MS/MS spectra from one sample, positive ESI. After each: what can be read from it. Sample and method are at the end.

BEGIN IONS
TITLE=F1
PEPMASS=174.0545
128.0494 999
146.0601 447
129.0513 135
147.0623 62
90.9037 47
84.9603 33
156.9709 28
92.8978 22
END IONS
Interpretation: Tentatively 2-quinolinecarboxylic acid, O=C(O)c1ccc2ccccc2n1 (C10H7NO2, [M+H]+). RT 1.4 min.
Ranked candidates for C10H7NO2 [M+H]+: 2-quinolinecarboxylic acid, O=C(O)c1ccc2ccccc2n1 (64%) | not listed (36%)
Assigned peaks: 128.0494 C9H6N+ | 146.0601 C9H8NO+

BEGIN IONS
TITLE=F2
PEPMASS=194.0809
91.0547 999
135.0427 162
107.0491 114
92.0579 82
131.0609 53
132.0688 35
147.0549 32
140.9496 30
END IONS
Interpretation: Tentative composition C10H12NO3+. This spectrum alone may not be enough to confirm it. RT 2.3 min.
Assigned peaks: 91.0547 C7H7+ | 107.0491 C7H7O+

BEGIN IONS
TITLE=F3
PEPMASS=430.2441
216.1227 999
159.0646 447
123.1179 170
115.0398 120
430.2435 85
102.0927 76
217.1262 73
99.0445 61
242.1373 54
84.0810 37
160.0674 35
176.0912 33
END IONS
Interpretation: Likely COC(=O)CCC(=O)OCCN1C(C)(C)CC(OC(=O)CCC(=O)OC)CC1(C)C (C21H35NO8, [M+H]+). RT 3.5 min.
Ranked candidates for C21H35NO8 [M+H]+: COC(=O)CCC(=O)OCCN1C(C)(C)CC(OC(=O)CCC(=O)OC)CC1(C)C (78%) | not listed (22%)
Assigned peaks: 99.0445 C5H7O2+ | 115.0398 C5H7O3+ from *C(=O)CCC(=O)OC | 123.1179 C9H15+ | 159.0646 C7H11O4+ from *CCOC(=O)CCC(=O)OC | 216.1227 C10H18NO4+ | 242.1373 C12H20NO4+ | 430.2435 C21H36NO8+ precursor

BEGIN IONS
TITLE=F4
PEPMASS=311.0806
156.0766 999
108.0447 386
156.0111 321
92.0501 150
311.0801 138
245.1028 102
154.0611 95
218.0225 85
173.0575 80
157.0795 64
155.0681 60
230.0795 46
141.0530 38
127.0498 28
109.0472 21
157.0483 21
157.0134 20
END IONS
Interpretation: Likely Sulfadimethoxine, COc1cc(NS(=O)(=O)c2ccc(N)cc2)nc(OC)n1 (C12H14N4O4S, [M+H]+). RT 3.9 min.
Ranked candidates for C12H14N4O4S [M+H]+: Sulfadimethoxine, COc1cc(NS(=O)(=O)c2ccc(N)cc2)nc(OC)n1 (79%) | sulphamoprine, COc1cc(OC)nc(NS(=O)(=O)c2ccc(N)cc2)n1 (9%) | Sulfadoxine, COc1ncnc(NS(=O)(=O)c2ccc(N)cc2)c1OC (5%) | not listed (7%)
Assigned peaks: 92.0501 C6H6N+ from *c1ccc(N)cc1 | 108.0447 C6H6NO+ | 154.0611 C6H8N3O2+ from *Nc1cc(OC)nc(OC)n1 | 156.0111 C6H6NO2S+ from *S(=O)(=O)c1ccc(N)cc1 | 156.0766 C6H10N3O2+ from *Nc1cc(OC)nc(OC)n1 | 218.0225 C6H8N3O4S+ from *S(=O)(=O)Nc1cc(OC)nc(OC)n1 | 245.1028 C12H13N4O2+ | 311.0801 C12H15N4O4S+ precursor

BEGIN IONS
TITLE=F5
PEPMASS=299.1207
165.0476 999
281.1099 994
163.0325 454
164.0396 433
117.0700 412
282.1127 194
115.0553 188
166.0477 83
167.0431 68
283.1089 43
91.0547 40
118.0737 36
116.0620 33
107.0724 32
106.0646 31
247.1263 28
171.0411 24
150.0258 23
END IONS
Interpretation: Tentatively Cc1ccc2nc(SCC(C)(O)c3ccccc3)[nH]c2c1 (C17H18N2OS, [M+H]+). RT 4.0 min.
Ranked candidates for C17H18N2OS [M+H]+: Cc1ccc2nc(SCC(C)(O)c3ccccc3)[nH]c2c1 (64%) | not listed (36%)
Assigned peaks: 115.0553 C9H7+ | 117.0700 C9H9+ | 163.0325 C8H7N2S+ | 164.0396 C8H8N2S+• | 165.0476 C8H9N2S+ | 281.1099 C17H17N2S+

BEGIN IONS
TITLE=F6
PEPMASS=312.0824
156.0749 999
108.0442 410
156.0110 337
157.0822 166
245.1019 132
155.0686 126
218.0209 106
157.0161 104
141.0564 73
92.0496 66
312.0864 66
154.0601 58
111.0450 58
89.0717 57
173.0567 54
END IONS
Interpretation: Fragments with one fitting formula: 111.0450 C6H7O2+, 92.0496 C6H6N+, 89.0717 C3H9N2O+. RT 4.1 min.

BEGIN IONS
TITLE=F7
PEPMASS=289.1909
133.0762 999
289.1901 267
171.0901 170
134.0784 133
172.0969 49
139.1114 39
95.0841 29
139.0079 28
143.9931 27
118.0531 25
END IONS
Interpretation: Fragments with one fitting formula: 133.0762 C8H9N2+. Tentative formulas, best first: C17H25N2O2+ 0.32. RT 4.4 min.

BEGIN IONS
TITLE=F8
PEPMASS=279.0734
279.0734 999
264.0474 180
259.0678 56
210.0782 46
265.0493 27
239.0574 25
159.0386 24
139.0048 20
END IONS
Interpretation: The ion is C14H10F3N2O+. Another ion of the same compound would help confirm this. RT 4.9 min.

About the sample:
Source given for the study: Rhinoceros
Acquired on: maXis
Preparation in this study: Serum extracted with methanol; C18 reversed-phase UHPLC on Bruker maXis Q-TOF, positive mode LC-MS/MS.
Material: serum
Treatment: undigested
Extract: methanol
Dataset: SD Zoo - Rhino serum - 2020
Tags: Rhino, serum metabolome
MassIVE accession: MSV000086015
